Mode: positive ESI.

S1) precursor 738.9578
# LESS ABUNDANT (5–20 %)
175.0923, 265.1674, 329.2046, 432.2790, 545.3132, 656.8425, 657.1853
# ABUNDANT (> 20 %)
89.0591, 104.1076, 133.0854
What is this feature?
Fragments with one fitting formula: 104.1076 C5H14NO+, 89.0591 C4H9O2+. Formula: undetermined. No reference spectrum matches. It comes off at 43 s.

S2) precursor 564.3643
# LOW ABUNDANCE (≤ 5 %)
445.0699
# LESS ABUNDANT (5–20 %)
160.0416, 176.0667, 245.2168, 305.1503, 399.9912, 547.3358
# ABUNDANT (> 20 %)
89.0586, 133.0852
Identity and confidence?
[M+NH4]+ of C24H50O13; best candidate, uncertain: dodecaethylene glycol, OCCOCCOCCOCCOCCOCCOCCOCCOCCOCCOCCOCCO. It comes off at 43 s.
Candidates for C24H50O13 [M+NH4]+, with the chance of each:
dodecaethylene glycol, OCCOCCOCCOCCOCCOCCOCCOCCOCCOCCOCCOCCO: 0.58
something else: 0.42
Peak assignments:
89.0586 C4H9O2+
133.0852 C6H13O3+

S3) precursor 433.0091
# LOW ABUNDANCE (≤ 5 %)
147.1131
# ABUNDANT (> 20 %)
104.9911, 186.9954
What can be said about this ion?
Reads as salt cluster ion (C10H15O10Na6+). It comes off at 46 s.

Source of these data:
Acquired on: 6560 Q-TOF LC/MS
Study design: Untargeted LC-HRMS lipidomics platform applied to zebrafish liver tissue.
Run type: pooled QC
Title: Lipidomics of zebrafish liver tissues
Keywords: lipidomics
